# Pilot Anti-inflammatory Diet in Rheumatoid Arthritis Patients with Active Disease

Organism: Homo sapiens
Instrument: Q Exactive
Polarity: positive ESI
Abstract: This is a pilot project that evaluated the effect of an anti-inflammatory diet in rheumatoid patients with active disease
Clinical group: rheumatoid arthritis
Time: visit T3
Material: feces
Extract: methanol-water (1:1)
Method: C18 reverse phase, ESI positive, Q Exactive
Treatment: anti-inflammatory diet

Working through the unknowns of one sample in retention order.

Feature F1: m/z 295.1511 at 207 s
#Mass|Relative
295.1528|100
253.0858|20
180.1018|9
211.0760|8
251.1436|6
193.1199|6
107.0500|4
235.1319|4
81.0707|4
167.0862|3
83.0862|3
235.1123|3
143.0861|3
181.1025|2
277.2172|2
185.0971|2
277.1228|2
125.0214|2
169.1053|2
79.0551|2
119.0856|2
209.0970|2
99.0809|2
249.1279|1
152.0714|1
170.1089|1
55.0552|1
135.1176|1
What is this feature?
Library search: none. Formula: undetermined. Low-mass fragments fit 167.0862 C13H11+, 143.0861 C11H11+, 135.1176 C10H15+, 119.0856 C9H11+, 99.0809 C6H11O+, 83.0862 C6H11+, 81.0707 C6H9+.

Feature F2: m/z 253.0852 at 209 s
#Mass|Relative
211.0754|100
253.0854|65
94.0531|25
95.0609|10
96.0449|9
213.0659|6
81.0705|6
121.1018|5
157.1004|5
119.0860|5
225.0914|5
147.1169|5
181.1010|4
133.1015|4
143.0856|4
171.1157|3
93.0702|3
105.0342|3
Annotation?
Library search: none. Ranked ion formulas (unconfirmed): C16H13O3+ 0.24; C11H14ClN4O+ 0.19. Mass differences fit C2H2O to 211.0754. Low-mass fragments fit 96.0449 C5H6NO+, 95.0609 C5H7N2+, 81.0705 C6H9+.

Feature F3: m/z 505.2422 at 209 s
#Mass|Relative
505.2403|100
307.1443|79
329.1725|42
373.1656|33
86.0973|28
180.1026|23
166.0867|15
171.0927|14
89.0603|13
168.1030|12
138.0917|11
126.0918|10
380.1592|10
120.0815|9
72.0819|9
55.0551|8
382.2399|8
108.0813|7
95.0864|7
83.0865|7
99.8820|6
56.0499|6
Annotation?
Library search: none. Formula: undetermined. Low-mass fragments fit 166.0867 C9H12NO2+, 138.0917 C8H12NO+, 126.0918 C7H12NO+, 120.0815 C8H10N+, 108.0813 C7H10N+, 89.0603 C4H9O2+, 56.0499 C3H6N+. Commonly read as 89.0603 (polyethylene glycol unit), though other structures fit.

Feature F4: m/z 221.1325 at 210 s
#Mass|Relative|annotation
221.1327|100|precursor
147.1168|15|
206.1091|11|C16H14+•
93.0704|5|C7H9+ loss of C10H8
203.1436|4|
191.0853|4|C15H11+ loss of C2H6
175.1484|4|
119.0859|3|C9H11+ loss of C8H6
161.1324|3|
185.1323|3|
193.1014|2|C15H13+ loss of C2H4
81.0705|2|C6H9+ loss of C11H8
105.0703|2|C8H9+ loss of C9H8
145.1013|2|C11H13+ loss of C6H4
179.0863|2|C14H11+ loss of C3H6
95.0861|2|C7H11+ loss of C10H6
107.0855|1|C8H11+ loss of C9H6
79.0549|1|C6H7+ loss of C11H10
123.0808|1|
91.0548|1|C7H7+ loss of C10H10
109.0654|1|
161.0593|1|
121.1015|1|C9H13+ loss of C8H4
137.0961|1|
133.1013|1|C10H13+ loss of C7H4
67.0549|1|C5H7+ loss of C12H10
143.0854|1|C11H11+ loss of C6H6
205.1007|1|C16H13+ loss of CH4
Which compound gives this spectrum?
Ion formula probably C17H17+. Confidence 0.76.

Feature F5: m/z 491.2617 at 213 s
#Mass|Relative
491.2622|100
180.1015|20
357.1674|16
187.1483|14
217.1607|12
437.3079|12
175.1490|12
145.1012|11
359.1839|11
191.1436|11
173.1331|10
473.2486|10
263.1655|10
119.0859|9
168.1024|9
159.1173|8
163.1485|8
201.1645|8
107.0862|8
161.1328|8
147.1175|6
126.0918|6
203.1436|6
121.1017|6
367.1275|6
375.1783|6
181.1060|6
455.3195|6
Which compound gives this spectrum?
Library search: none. Formula: undetermined. Low-mass fragments fit 173.1331 C13H17+, 168.1024 C9H14NO2+, 163.1485 C12H19+, 161.1328 C12H17+, 159.1173 C12H15+, 147.1175 C11H15+, 145.1012 C11H13+, 126.0918 C7H12NO+, 121.1017 C9H13+, 119.0859 C9H11+, 107.0862 C8H11+.

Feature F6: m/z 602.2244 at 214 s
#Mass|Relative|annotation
343.1177|100|C19H19O6+
301.1071|68|C17H17O5+
325.1071|67|C19H17O5+
160.0757|28|C10H10NO+
203.0704|27|C12H11O3+
161.0597|23|C10H9O2+
317.1136|21|
283.0971|21|C17H15O4+
221.0809|19|C12H13O4+
371.1119|13|C20H19O7+
318.1163|11|
259.0971|10|C15H15O4+
180.1020|9|C10H14NO2+
326.1140|8|
311.0908|8|C18H15O5+
329.1009|8|
521.1799|7|C29H29O9+ loss of CH7NO3
161.0792|7|
251.0707|7|C16H11O3+
389.1236|7|C20H21O8+
567.1821|6|
353.1035|5|C20H17O6+
293.0807|5|C18H13O4+
309.1121|4|C19H17O4+
138.0922|4|
300.1059|4|
265.0862|4|
86.0970|4|
Annotation?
Ion formula probably C30H36NO12+. Confidence 0.86.

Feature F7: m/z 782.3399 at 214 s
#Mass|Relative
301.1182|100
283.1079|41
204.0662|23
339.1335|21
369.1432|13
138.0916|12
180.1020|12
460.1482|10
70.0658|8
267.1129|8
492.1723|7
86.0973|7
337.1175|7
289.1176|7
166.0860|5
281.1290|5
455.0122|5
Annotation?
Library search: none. Formula: undetermined. Low-mass fragments fit 138.0916 C8H12NO+, 70.0658 C4H8N+.

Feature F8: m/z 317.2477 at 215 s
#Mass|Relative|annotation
317.2474|100|precursor
299.1030|59|
203.1431|32|C14H19O+ loss of C7H14O
67.0550|29|C5H7+
95.0497|26|C6H7O+
71.0863|26|C5H11+
81.0341|26|C5H5O+
99.0808|25|C6H11O+
109.1015|25|C8H13+
299.2365|23|C21H31O+ loss of H2O
93.0704|23|C7H9+
81.0705|22|C6H9+
121.0650|20|C8H9O+ loss of C13H24O
193.1225|19|C12H17O2+ loss of C9H16
185.1324|18|C14H17+ loss of C7H16O2
131.0856|17|C10H11+ loss of C11H22O2
107.0858|17|C8H11+
105.0701|17|C8H9+
79.0550|16|C6H7+
133.1014|15|C10H13+ loss of C11H20O2
95.0860|15|C7H11+
91.0547|15|C7H7+
119.0858|15|C9H11+ loss of C12H22O2
121.1014|14|C9H13+ loss of C12H20O2
145.1012|14|C11H13+ loss of C10H20O2
147.1170|12|C11H15+ loss of C10H18O2
83.0861|12|C6H11+
123.1169|11|C9H15+ loss of C12H18O2
Identity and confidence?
The ion is C21H33O2+. Confidence 0.99.

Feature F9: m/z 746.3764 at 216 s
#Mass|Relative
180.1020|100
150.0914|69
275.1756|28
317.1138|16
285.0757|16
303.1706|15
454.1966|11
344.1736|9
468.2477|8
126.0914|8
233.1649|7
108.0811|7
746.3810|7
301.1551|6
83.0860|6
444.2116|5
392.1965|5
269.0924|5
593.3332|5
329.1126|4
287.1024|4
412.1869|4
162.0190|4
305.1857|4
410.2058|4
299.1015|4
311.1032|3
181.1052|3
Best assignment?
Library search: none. Formula: undetermined. Low-mass fragments fit 150.0914 C9H12NO+, 126.0914 C7H12NO+, 108.0811 C7H10N+, 83.0860 C6H11+.

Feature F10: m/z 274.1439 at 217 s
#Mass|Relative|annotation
189.0546|100|C11H9O3+ loss of C5H11N
274.1434|98|precursor
86.0971|16|C5H12N+ loss of C11H8O3
123.0442|13|C7H7O2+ loss of C9H13NO
161.0596|10|C10H9O2+ loss of C6H11NO
112.0760|10|C6H10NO+ loss of C10H10O2
152.1068|8|C9H14NO+ loss of C7H6O2
147.0443|8|C9H7O2+ loss of C7H13NO
83.0860|7|C6H11+ loss of C10H9NO3
171.0438|6|C11H7O2+ loss of C5H13NO
126.0918|6|C7H12NO+ loss of C9H8O2
133.0648|5|C9H9O+ loss of C7H11NO2
143.0492|5|C10H7O+ loss of C6H13NO2
69.0706|5|C5H9+
115.0547|4|
84.0815|3|
Which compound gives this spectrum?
Tentatively O=C(C=CC=Cc1ccc(O)c(O)c1)N1CCCCC1 (C16H19NO3, [M+H]+). Confidence 0.65.
Possible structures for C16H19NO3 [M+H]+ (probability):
- 0.65 O=C(C=CC=Cc1ccc(O)c(O)c1)N1CCCCC1
- 0.35 something else

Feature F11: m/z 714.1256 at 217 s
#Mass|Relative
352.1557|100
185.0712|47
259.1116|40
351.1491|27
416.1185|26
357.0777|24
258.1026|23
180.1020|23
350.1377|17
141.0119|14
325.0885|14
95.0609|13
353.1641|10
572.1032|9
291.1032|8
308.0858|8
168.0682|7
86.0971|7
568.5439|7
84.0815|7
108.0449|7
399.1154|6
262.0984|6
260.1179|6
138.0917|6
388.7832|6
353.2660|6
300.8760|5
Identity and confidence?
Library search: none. Formula: undetermined. Low-mass fragments fit 138.0917 C8H12NO+, 108.0449 C6H6NO+, 95.0609 C5H7N2+, 86.0971 C5H12N+, 84.0815 C5H10N+.

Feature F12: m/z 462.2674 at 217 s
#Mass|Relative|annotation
126.0221|100|C2H8NO3S+
337.2525|100|C24H33O+ loss of C2H7NO3S
462.2674|86|precursor
319.2419|52|C24H31+ loss of C2H9NO4S
209.1326|42|C16H17+
227.1432|36|C16H19O+
208.0641|28|C7H14NO4S+
213.1637|24|C16H21+
199.1483|21|C15H19+
159.1168|21|C12H15+
227.1786|18|
185.1329|13|C14H17+
225.1635|12|C17H21+
211.1481|12|C16H19+
241.1954|12|C18H25+
133.1014|12|C10H13+
107.0858|12|C8H11+
157.1010|10|C12H13+
145.1013|10|C11H13+
81.0705|10|C6H9+
95.0861|9|C7H11+
119.0858|9|C9H11+
171.1168|9|C13H15+
105.0705|9|C8H9+
147.1167|9|C11H15+
121.1016|8|C9H13+
131.0856|8|C10H11+
183.1169|8|C14H15+
What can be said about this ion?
Ion formula probably C26H40NO4S+. Confidence 0.64.

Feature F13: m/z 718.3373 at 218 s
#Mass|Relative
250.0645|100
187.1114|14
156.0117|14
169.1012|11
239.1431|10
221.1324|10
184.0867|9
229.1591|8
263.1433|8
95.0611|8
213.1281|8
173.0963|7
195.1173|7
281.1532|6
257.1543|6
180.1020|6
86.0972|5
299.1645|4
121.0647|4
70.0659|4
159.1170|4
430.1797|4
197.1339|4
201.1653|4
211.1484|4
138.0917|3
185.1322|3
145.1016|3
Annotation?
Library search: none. Formula: undetermined. Low-mass fragments fit 169.1012 C13H13+, 95.0611 C5H7N2+.

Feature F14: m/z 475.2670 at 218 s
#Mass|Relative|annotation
475.2663|100|precursor
359.1828|60|C19H28NaO5+ loss of C6H12O2
341.1717|13|C19H26NaO4+ loss of C6H14O3
180.1027|4|
322.0377|4|
83.0862|2|
126.0914|2|
124.0763|2|
Annotation?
Ion formula probably C25H40NaO7+. Confidence 0.66.
Possible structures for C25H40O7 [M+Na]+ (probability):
- 0.43 CCC(C)(C)C(=O)OC1CC(CO)C=C2C=CC(C)C(CCC(O)CC(O)CC(=O)O)C21
- 0.07 CCC(C)(C)C(=O)OC1CC(C)C(O)C2=CC(O)C(C)C(CCC3CC(O)CC(=O)O3)C21
- 0.50 something else

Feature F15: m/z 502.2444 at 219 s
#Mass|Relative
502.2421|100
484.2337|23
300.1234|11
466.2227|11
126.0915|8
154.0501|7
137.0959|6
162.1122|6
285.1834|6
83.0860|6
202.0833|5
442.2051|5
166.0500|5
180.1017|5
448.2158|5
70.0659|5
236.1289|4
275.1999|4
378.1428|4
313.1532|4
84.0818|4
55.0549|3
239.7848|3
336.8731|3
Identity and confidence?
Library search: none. Formula: undetermined. Mass differences fit H2O to 484.2337. Low-mass fragments fit 154.0501 C7H8NO3+, 126.0915 C7H12NO+, 83.0860 C6H11+, 55.0549 C4H7+.

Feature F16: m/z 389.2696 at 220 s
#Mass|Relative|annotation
353.2480|100|C24H33O2+ loss of 2 H2O
371.2580|64|C24H35O3+ loss of H2O
389.2719|34|precursor
335.2357|31|
157.1012|25|C12H13+
81.0705|23|C6H9+
307.2419|19|C23H31+ loss of CH6O4
105.0705|17|C8H9+
236.0378|16|
159.1170|16|C12H15+
211.1488|15|C16H19+ loss of C8H18O4
147.1171|15|C11H15+
145.1010|15|C11H13+
317.2265|14|C24H29+ loss of H8O4
121.1014|14|C9H13+
95.0859|14|C7H11+
123.0806|13|C8H11O+
173.1319|12|C13H17+
225.1645|12|C17H21+ loss of C7H16O4
199.1485|12|C15H19+ loss of C9H18O4
175.1118|11|C12H15O+
325.2544|11|C23H33O+ loss of CH2O2 + H2O
126.0916|11|
93.0705|11|C7H9+
135.1171|10|C10H15+
131.0860|10|C10H11+
133.1019|10|C10H13+
171.1165|9|C13H15+
What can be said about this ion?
[M+H-2H2O]+ of C24H40O6; probably CC(CCC(=O)O)C1CCC2C3C(O)C(O)C4CC(O)CCC4(C)C3CC(O)C12C or a near isomer. Likely class: Steroids and steroid derivatives. Confidence 0.81.
Possible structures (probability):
- 0.11 3beta,7alpha,12alpha-Trihydroxychol-5-en-24-oic Acid, CC(CCC(=O)O)C1CCC2C3C(O)C=C4CC(O)CCC4(C)C3CC(O)C12C as [M+H-H2O]+
- 0.05 CC(CCC(=O)O)C1CCC2C3C(O)C(O)C4CC(O)CCC4(C)C3CC(O)C12C as [M+H-2H2O]+
- 0.04 CC(CCC(=O)O)C1CCC2C3C(=O)C(O)C4CC(O)CCC4(C)C3CCC12C as [M+H-H2O]+
- 0.80 something else

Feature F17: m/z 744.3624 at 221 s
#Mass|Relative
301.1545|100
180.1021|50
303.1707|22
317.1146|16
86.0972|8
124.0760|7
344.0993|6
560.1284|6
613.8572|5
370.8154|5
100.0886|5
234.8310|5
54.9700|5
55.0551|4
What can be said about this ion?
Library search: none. Formula: undetermined. Low-mass fragments fit 124.0760 C7H10NO+, 86.0972 C5H12N+.

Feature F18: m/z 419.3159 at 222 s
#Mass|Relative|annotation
295.1416|100|
383.2947|70|C26H39O2+ loss of 2 H2O
156.0116|43|
365.2814|34|
95.0861|29|C7H11+
401.3041|27|C26H41O3+ loss of H2O
107.0861|27|C8H11+
145.1017|26|C11H13+
187.1482|24|C14H19+
147.1168|23|C11H15+
121.1017|21|C9H13+
126.0915|20|
109.1016|20|C8H13+
135.1173|19|C10H15+
180.1020|19|
294.1373|19|
83.0862|18|C6H11+
119.0860|17|C9H11+
189.1640|16|C14H21+
157.1013|16|C12H13+
108.0451|16|
81.0705|16|C6H9+
347.2728|15|C26H35+ loss of H8O4
419.3179|15|precursor
83.0609|15|
93.0706|15|C7H9+
55.0549|14|C4H7+
143.0859|14|C11H11+
What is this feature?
The ion is C26H43O4+. Likely class: Steroids and steroid derivatives. Confidence 1.00.

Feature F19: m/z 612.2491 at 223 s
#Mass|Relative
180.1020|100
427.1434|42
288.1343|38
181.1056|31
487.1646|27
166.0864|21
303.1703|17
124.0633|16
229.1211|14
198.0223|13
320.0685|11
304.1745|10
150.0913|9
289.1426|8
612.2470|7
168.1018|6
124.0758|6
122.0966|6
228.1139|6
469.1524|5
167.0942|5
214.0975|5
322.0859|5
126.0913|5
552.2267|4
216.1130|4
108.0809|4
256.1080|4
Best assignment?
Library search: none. Formula: undetermined. Low-mass fragments fit 150.0913 C9H12NO+, 124.0758 C7H10NO+, 122.0966 C8H12N+.
